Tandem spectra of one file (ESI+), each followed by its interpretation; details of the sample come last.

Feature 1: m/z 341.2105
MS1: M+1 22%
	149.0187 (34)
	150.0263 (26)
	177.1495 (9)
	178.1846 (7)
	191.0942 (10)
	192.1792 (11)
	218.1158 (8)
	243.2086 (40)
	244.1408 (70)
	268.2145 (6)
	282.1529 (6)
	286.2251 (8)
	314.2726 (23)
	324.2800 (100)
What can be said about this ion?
Composition C22H29O3+; not identified further. This ion alone may not settle the call. Much of the strong signal is not assigned to this ion. Elutes at 4714 s. Energy setting: 35.

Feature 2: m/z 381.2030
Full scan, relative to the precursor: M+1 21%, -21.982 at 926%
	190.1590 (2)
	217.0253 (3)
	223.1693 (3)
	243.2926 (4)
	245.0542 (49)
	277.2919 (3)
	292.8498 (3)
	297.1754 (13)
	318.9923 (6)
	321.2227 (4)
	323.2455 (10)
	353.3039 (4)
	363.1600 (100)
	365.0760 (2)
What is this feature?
Composition C22H30NaO4+; not identified further. This ion alone may not settle the call. Much of the strong signal is not assigned to this ion. Elutes at 4715 s. Energy setting: 35.

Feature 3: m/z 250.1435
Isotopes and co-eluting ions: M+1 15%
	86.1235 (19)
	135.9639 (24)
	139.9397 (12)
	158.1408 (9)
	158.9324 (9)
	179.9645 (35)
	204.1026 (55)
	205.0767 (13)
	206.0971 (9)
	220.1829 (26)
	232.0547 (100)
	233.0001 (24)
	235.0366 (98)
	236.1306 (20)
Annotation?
Tentative composition C14H20NO3+. A better scan would help confirm this. Much of the strong signal is not assigned to this ion. Elutes at 4715 s. Energy setting: 35.

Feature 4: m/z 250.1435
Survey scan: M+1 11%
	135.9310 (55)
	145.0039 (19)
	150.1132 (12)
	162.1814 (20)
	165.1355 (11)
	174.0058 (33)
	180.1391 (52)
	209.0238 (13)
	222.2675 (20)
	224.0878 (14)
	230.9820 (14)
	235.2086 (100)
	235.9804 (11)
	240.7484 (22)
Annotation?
Tentative composition C14H20NO3+. This ion alone may not settle the call. Much of the strong signal is not assigned to this ion. Elutes at 4717 s. Energy setting: 35.

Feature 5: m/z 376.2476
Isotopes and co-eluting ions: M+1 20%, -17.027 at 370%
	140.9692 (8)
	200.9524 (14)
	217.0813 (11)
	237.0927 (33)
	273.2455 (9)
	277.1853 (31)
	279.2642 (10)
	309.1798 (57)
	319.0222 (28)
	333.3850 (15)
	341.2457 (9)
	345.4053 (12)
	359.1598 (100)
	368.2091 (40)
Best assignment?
Composition C22H34NO4+; not identified further. This ion alone may not settle the call. Much of the strong signal is not assigned to this ion. Elutes at 4720 s. Energy setting: 35.

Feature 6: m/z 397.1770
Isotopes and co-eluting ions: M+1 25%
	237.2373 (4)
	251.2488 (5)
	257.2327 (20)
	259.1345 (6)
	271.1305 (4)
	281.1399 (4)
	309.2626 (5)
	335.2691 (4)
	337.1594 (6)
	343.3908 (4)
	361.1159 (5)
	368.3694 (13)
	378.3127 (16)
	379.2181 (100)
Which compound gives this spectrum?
Tentative composition C22H30KO4+. This ion alone may not settle the call. Much of the strong signal is not assigned to this ion. Elutes at 4722 s. Energy setting: 35.

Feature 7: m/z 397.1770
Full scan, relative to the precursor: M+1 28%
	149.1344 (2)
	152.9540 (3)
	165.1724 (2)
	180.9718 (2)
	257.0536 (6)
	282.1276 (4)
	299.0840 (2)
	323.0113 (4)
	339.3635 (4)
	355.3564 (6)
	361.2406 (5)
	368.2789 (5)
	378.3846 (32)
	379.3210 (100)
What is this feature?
Tentative composition C22H30KO4+. This ion alone may not settle the call. Much of the strong signal is not assigned to this ion. Elutes at 4723 s. Energy setting: 35.

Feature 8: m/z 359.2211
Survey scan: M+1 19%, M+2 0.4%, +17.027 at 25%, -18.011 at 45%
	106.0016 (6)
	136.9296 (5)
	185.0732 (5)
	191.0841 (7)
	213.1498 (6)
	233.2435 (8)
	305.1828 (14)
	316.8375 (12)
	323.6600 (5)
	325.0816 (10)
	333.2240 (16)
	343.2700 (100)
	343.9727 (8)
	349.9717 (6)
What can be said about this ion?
Tentative composition C22H31O4+. This ion alone may not settle the call. Much of the strong signal is not assigned to this ion. Elutes at 4724 s. Energy setting: 35.

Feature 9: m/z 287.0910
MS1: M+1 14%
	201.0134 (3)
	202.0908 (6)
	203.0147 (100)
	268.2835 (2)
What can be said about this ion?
Composition C16H15O5+; not identified further. A better scan would help confirm this. Elutes at 4725 s. Energy setting: 35.

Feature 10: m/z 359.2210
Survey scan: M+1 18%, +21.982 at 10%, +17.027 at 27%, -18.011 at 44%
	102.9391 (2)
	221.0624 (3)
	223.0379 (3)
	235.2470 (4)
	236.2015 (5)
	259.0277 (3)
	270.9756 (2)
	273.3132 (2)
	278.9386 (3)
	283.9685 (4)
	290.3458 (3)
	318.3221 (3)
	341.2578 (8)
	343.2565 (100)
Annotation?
Tentative composition C22H31O4+. This ion alone may not settle the call. Much of the strong signal is not assigned to this ion. Elutes at 4725 s. Energy setting: 35.

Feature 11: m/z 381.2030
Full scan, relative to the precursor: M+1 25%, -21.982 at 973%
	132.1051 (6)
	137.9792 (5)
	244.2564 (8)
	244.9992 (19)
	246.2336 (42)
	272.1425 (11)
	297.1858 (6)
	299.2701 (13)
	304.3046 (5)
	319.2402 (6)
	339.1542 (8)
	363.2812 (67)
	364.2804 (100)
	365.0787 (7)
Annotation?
Composition C22H30NaO4+; not identified further. This ion alone may not settle the call. Much of the strong signal is not assigned to this ion. Elutes at 4726 s. Energy setting: 35.

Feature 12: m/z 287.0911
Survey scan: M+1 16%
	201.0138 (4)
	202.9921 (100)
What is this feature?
Composition C16H15O5+; not identified further. A better scan would help confirm this. Much of the strong signal is not assigned to this ion. Elutes at 4727 s. Energy setting: 35.

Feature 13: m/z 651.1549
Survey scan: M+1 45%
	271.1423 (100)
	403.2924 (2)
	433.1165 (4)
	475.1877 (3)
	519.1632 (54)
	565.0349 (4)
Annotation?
Composition C29H31O17+; not identified further. A better scan would help confirm this. Much of the strong signal is not assigned to this ion. Elutes at 4728 s. Energy setting: 35.

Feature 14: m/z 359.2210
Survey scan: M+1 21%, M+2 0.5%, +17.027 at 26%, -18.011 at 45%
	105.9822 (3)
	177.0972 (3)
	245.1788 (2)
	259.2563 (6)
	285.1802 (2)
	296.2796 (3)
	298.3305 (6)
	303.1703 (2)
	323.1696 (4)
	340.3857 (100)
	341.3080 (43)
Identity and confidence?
Composition C22H31O4+; not identified further. A better scan would help confirm this. Much of the strong signal is not assigned to this ion. Elutes at 4729 s. Energy setting: 35.

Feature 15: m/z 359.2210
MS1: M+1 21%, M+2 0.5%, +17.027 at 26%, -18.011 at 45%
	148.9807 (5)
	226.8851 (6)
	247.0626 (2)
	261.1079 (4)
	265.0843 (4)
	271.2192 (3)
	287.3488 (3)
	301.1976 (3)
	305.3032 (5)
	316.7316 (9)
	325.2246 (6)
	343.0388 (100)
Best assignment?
Tentative composition C22H31O4+. This ion alone may not settle the call. Much of the strong signal is not assigned to this ion. Elutes at 4730 s. Energy setting: 35.

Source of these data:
Listed for the study as a whole: Petroselinum crispum, blank sample
MS platform: LTQ-FT (Thermo Fisher Scientific)
Run details: tissue: shoot; cultivar: Paramount; treatment: greenhouse grown, 34S labeled; organism: Petroselinum crispum
Study: LC-MS analysis of parsley
Accession: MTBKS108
